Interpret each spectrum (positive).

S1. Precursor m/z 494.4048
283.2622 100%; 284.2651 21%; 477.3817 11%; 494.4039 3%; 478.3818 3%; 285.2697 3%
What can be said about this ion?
Composition C26H56NO7+; not identified further. Some main peaks are unassigned, so the spectrum may be mixed. It comes off at 456 s.

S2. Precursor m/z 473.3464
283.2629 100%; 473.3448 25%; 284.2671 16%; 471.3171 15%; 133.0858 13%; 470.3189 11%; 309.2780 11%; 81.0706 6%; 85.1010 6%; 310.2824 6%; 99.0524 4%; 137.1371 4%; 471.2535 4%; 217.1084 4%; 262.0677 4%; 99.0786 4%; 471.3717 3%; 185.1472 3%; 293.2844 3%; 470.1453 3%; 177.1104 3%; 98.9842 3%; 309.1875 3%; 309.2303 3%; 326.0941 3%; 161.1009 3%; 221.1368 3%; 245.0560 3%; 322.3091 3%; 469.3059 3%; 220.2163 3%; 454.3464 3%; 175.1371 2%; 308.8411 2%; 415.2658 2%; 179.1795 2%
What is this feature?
Best ion formula, uncertain: C26H49O7+. This scan alone may not settle the call. (p = 0.77). It comes off at 452 s.
Structure candidates for C26H48O7 [M+H]+, most likely first: 0.06 6-[2-(2-hexadecanoyloxyethoxy)ethoxy]-6-oxohexanoic acid, CCCCCCCCCCCCCCCC(=O)OCCOCCOC(=O)CCCCC(=O)O (in silico) | 0.04 bkos#36, CC1OC(OCCCCCCCCCCCCCCCCCC(=O)CC(=O)O)C(O)CC1O | 0.90 something else
Fragment ions: 85.1010 C6H13+ | 283.2629 C18H35O2+ | 309.2780 C20H37O2+ | 473.3448 precursor

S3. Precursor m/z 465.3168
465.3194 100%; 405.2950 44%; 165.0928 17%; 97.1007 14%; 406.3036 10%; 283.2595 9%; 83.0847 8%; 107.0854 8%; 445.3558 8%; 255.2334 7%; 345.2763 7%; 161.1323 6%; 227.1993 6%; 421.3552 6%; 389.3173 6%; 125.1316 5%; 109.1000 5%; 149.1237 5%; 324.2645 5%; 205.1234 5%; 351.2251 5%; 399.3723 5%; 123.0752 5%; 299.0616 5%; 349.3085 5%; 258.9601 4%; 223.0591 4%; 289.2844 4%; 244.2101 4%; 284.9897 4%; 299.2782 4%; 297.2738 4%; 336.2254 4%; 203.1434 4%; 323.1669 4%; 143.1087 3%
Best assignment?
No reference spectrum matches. No confident formula. Neutral losses: C2H4O2 to 405.2950. By mass alone: 161.1323 C12H17+, 125.1316 C9H17+, 109.1000 C8H13+, 107.0854 C8H11+, 97.1007 C7H13+, 83.0847 C6H11+. It comes off at 462 s.

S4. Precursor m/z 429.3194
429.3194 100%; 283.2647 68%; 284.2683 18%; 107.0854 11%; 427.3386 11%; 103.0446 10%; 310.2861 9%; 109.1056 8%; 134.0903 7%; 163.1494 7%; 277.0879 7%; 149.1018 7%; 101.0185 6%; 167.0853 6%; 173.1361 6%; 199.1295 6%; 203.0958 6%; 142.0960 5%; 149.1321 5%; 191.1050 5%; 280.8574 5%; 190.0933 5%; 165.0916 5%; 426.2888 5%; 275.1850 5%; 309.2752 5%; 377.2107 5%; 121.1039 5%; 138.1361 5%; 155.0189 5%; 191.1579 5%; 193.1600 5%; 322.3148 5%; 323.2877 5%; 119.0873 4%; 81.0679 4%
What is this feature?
Best ion formula, uncertain: C24H45O6+. This scan alone may not settle the call. It comes off at 453 s.

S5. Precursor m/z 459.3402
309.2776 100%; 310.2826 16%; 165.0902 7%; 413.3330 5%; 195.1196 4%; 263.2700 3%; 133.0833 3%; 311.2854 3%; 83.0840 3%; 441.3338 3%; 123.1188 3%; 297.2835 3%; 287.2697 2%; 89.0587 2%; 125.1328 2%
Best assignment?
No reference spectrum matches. Candidate ion formulas, none certain: C24H47N2O6+ (64% of fragment height). It comes off at 468 s.

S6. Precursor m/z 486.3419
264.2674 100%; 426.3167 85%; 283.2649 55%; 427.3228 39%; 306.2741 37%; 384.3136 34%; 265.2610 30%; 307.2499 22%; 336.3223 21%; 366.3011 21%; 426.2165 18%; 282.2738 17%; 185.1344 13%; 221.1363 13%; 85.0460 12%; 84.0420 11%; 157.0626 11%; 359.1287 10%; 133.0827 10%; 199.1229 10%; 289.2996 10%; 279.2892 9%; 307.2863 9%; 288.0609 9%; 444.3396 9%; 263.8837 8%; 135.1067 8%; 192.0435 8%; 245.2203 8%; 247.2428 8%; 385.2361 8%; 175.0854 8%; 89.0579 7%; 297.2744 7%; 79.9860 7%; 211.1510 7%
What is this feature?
Likely formula C26H47NO7 ([M+H]+, ion C26H48NO7+). It comes off at 453 s.

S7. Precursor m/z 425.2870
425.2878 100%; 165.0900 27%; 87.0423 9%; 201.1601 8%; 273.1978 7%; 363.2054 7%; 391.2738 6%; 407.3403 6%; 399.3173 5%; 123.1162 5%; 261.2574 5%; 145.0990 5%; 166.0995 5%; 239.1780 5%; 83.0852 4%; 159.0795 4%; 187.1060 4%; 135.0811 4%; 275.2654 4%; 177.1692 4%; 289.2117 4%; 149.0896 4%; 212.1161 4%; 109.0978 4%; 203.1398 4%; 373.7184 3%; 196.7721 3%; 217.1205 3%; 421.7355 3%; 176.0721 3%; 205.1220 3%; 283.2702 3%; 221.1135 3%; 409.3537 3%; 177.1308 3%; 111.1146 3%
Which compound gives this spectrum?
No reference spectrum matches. No confident formula. By mass alone: 123.1162 C9H15+, 83.0852 C6H11+. It comes off at 451 s.

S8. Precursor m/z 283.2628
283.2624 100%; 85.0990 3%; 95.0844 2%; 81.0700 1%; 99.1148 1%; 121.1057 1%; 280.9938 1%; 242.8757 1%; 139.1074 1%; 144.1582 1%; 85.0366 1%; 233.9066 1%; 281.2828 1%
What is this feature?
Likely formula C18H34O2 ([M+H]+, ion C18H35O2+). It comes off at 452 s.

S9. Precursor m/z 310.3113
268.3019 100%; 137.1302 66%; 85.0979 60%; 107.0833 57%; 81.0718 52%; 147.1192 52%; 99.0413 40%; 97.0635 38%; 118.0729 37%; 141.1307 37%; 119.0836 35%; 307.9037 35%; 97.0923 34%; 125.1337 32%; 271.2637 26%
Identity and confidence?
Best ion formula, uncertain: C20H40NO+. This scan alone may not settle the call. It comes off at 469 s.

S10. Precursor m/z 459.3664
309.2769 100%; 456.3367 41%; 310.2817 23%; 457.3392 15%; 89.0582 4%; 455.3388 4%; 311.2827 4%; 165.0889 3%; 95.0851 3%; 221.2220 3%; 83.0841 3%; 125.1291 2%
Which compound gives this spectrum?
Likely formula C26H50O6 ([M+H]+, ion C26H51O6+). Likely class: Fatty Acyls. (p = 0.82). It comes off at 462 s.
Fragment ions: 309.2769 C20H37O2+

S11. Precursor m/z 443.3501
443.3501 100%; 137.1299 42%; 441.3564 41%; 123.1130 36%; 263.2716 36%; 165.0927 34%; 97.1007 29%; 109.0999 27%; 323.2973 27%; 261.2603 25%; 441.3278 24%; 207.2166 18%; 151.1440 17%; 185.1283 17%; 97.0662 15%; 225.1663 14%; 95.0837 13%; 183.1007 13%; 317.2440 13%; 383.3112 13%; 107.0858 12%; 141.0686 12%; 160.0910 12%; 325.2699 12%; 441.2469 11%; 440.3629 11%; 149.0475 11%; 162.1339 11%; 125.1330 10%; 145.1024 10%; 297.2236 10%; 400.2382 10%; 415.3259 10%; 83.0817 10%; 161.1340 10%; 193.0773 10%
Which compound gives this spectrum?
Composition C29H47O3+; not identified further. This scan alone may not settle the call. Some main peaks are unassigned, so the spectrum may be mixed. It comes off at 468 s.

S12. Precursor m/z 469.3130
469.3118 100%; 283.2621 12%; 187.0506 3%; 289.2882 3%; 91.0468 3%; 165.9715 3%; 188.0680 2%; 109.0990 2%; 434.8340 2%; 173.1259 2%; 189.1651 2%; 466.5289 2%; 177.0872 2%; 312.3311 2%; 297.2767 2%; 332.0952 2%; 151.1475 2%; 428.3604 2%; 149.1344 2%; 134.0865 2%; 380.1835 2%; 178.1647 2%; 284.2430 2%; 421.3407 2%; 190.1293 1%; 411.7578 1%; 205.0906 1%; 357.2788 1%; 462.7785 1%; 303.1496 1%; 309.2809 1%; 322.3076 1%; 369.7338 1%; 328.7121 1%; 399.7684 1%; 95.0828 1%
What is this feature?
Best ion formula, uncertain: C26H45O7+. This scan alone may not settle the call. It comes off at 453 s.

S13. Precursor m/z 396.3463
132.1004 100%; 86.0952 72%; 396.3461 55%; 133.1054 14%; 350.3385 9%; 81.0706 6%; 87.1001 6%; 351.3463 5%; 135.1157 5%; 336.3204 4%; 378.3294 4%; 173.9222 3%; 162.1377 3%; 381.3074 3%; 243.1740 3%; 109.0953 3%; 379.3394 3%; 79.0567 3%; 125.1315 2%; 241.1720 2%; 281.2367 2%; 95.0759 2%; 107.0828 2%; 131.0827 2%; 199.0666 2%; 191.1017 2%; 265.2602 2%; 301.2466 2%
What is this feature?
Likely formula C24H45NO3 ([M+H]+, ion C24H46NO3+). Likely class: Carboxylic acids and derivatives. (p = 0.96). It comes off at 461 s.
Fragment ions: 86.0952 C5H12N+ | 132.1004 C6H14NO2+ | 135.1157 C10H15+ | 350.3385 C23H44NO+ (loss of CH2O2) | 396.3461 precursor

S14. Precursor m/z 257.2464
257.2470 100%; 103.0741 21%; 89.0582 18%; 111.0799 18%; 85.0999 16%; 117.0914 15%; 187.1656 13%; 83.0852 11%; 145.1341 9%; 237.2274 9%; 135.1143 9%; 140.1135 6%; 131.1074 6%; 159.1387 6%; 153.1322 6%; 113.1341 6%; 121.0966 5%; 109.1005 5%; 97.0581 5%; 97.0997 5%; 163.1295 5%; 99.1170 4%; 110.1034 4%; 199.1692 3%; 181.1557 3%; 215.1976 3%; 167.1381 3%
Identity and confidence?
Likely formula C16H32O2 ([M+H]+, ion C16H33O2+). It comes off at 458 s.

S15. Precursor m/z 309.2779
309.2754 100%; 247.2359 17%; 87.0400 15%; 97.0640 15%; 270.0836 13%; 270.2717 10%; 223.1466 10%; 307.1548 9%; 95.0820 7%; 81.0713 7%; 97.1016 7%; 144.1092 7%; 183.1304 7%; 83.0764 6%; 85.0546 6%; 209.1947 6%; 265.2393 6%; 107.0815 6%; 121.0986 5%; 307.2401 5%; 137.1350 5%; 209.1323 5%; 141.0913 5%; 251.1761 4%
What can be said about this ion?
Best ion formula, uncertain: C20H37O2+. This scan alone may not settle the call. It comes off at 462 s.

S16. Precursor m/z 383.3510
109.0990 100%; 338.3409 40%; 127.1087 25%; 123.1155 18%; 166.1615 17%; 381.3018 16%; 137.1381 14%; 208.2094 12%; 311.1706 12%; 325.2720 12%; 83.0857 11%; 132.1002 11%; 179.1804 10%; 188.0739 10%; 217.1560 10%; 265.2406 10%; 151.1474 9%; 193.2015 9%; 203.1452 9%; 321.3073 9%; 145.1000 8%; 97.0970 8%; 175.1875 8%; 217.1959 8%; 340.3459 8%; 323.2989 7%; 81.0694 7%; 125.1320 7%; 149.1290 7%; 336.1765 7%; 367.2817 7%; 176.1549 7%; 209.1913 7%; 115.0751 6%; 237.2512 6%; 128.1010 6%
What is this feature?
Best ion formula, uncertain: C24H47O3+. Some main peaks are unassigned, so the spectrum may be mixed. It comes off at 469 s.

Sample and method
Organism: Homo sapiens
Instrument: maXis
Study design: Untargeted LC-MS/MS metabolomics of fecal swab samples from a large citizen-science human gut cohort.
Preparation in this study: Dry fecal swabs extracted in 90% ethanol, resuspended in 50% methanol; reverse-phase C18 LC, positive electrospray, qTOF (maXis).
Sample: extract: 90% ethanol, resuspended in 50% methanol; material: feces; clinical group: healthy
Project: AmericanGut3K dataset
Repository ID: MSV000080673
